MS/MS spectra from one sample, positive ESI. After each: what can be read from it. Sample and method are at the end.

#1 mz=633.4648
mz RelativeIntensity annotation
149.090 23
183.113 21
277.139 21
277.187 34
277.217 25
308.182 20
319.220 94
320.228 46
337.163 32
337.232 999 C18H34NaO4+
338.235 122
353.235 28
418.181 20
631.451 69
633.464 165 C36H66NaO7+ (precursor)
Result: Tentative composition C36H66NaO7+. tR 7.9 min.
Candidates for C36H66O7 [M+Na]+, with the chance of each: 6% CCCCCC=CCC(O)C(O)CCCCCCCC(=O)OC(CCCCCCCC(=O)O)C(O)CC=CCCCCC (in silico); 3% CCCCCC=CCC(O)C(O)CCCCCCCC(=O)OC(CC=CCCCCC)C(O)CCCCCCCC(=O)O (in silico); 3% CCCCCCC(O)CC=CCCCCCCC(O)C(=O)OC(CCCCCCC=CCC(O)CCCCCC)C(=O)O (in silico); 88% something else

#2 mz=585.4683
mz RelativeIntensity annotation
81.067 138
95.084 90
109.101 90 C8H13+
121.102 83 C9H13+
123.079 92
123.114 116
135.113 92
145.100 94
149.127 112
151.107 70
151.147 85 C11H19+
161.133 162 C12H17+
187.144 97
235.205 105 C16H27O+
243.209 87
253.185 70
261.220 290 C18H29O+
279.231 999 C18H31O2+
280.238 163
297.242 134 C18H33O3+
298.244 76
558.015 74
Result: Tentative composition C34H65O7+. tR 7.6 min.

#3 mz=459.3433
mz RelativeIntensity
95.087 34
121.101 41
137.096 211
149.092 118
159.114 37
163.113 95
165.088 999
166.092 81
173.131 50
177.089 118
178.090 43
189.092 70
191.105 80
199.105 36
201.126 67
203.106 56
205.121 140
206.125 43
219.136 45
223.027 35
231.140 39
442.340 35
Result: Tentative composition C29H47O4+. This scan alone may not settle the call. Much of the strong signal is not assigned to this ion. tR 8.9 min.

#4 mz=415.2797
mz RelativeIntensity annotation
95.086 133
109.064 84 C7H9O+
123.089 61
137.093 69 C7H14NaO+
147.105 55
149.131 98
157.038 56
165.089 999 C8H14NaO2+
166.091 158
175.143 94
183.119 66
204.121 64
227.171 63
257.212 77 C15H29O3+
299.243 71
Result: Tentative composition C24H40NaO4+. This scan alone may not settle the call. tR 7.5 min.

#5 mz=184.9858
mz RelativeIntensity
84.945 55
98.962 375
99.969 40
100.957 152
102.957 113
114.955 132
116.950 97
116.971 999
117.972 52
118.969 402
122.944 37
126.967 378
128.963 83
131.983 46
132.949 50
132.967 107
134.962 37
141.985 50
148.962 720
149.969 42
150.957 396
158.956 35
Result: Reads as inorganic or metal-containing ion. tR 13.7 min.

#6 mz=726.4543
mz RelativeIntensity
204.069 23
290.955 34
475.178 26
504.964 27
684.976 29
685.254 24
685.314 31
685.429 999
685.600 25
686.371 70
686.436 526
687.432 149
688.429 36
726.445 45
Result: Candidate ion formulas, none certain: C35H69NO12P+, score 0.09. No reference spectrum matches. tR 11.8 min.

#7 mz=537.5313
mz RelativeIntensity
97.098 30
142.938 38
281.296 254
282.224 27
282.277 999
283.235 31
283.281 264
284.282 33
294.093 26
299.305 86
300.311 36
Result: Tentative composition C34H69N2O2+. This scan alone may not settle the call. tR 10.2 min.

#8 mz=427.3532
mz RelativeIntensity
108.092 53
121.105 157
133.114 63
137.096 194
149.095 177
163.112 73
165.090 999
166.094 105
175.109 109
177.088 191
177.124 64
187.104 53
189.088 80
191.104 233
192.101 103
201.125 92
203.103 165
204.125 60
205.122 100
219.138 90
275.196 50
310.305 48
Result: Fragments with one fitting formula: 163.112 C11H15O+, 137.096 C9H13O+. Formula: undetermined. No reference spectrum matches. tR 8.4 min.

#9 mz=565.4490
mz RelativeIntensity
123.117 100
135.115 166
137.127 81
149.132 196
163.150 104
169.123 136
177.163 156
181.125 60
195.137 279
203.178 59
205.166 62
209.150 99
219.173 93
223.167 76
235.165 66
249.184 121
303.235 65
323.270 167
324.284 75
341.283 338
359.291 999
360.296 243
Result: Fragments with one fitting formula: 149.132 C11H17+, 123.117 C9H15+. Formula: undetermined. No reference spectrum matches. tR 7.2 min.

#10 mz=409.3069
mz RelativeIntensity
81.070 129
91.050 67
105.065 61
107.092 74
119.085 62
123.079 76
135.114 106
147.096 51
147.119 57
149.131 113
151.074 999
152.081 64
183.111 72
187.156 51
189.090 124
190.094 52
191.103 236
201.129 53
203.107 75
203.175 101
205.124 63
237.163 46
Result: Fragments with one fitting formula: 152.081 C7H10N3O+, 119.085 C9H11+, 105.065 C3H9N2O2+, 81.070 C6H9+. Candidate ion formulas, none certain: C23H41N2O4+, score 0.14. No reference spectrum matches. tR 8.1 min.

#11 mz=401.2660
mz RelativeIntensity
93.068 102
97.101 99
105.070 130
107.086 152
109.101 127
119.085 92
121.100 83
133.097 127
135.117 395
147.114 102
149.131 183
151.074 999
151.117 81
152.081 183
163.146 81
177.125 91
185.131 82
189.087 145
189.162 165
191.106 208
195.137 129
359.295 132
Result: Ion formula C25H37O4+; adduct and structure open. This scan alone may not settle the call. Much of the strong signal is not assigned to this ion. tR 7.2 min.

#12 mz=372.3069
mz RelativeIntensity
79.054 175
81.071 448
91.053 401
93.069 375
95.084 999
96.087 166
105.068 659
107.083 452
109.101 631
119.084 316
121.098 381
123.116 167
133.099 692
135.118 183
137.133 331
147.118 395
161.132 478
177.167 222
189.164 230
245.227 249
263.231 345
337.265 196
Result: Ion formula C21H42NO4+; adduct and structure open. tR 7.8 min.

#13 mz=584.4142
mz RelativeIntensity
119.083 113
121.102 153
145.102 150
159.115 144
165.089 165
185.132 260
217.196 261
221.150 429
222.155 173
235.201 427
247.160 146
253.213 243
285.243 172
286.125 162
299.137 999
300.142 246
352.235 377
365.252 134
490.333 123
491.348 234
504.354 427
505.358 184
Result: Fragments with one fitting formula: 145.102 C11H13+, 121.102 C9H13+. Formula: undetermined. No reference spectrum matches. tR 9.4 min.

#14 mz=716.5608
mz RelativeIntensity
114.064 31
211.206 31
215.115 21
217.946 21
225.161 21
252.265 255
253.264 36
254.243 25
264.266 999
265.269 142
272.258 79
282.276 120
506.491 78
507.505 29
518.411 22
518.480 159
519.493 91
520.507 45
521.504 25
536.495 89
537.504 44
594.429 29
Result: Tentative composition C40H78NO9+. This scan alone may not settle the call. Much of the strong signal is not assigned to this ion. tR 10.3 min.

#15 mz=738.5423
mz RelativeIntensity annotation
175.134 121 C12H17N+•
215.172 61
217.178 64 C12H25O3+
231.156 88
255.158 54 C14H23O4+
275.001 54
358.305 56
447.292 62 C21H44NaO8+
467.366 54
498.360 57 C24H52NO9+
738.548 999 C40H77NNaO9+ (precursor)
Result: Probably HexCer 34:1;O3, C40H77NO9, as [M+Na]+. Another ion of the same compound would help confirm this. tR 10.3 min.

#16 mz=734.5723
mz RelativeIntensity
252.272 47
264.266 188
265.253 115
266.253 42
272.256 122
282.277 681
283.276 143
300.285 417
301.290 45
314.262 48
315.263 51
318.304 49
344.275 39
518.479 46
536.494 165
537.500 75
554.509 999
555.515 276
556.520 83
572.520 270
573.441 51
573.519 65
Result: Ion formula C40H80NO10+; adduct and structure open. This scan alone may not settle the call. tR 9.8 min.

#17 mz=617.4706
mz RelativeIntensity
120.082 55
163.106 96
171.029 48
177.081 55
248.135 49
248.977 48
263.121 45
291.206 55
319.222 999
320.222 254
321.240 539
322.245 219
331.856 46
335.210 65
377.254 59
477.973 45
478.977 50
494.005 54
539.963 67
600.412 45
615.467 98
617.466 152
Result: Tentative composition C36H66NaO6+. This scan alone may not settle the call. tR 8.9 min.

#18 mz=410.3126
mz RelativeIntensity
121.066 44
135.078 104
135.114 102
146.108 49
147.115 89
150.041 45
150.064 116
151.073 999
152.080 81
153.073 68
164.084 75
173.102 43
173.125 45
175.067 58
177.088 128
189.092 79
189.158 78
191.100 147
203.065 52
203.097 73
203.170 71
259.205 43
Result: Tentative composition C28H41O2+. What was isolated is the M+1 isotope of that ion. tR 9.6 min.

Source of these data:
Source: Mus musculus
MS platform: maXis
Preparation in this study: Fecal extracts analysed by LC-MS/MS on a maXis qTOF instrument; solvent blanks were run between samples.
Sample: material: feces; treatment: antibiotics (ampicillin, vancomycin, neomycin, metronidazole) and bile acid gavage; time: before antibiotics; method: maXis qTOF, LC-MS/MS
Project: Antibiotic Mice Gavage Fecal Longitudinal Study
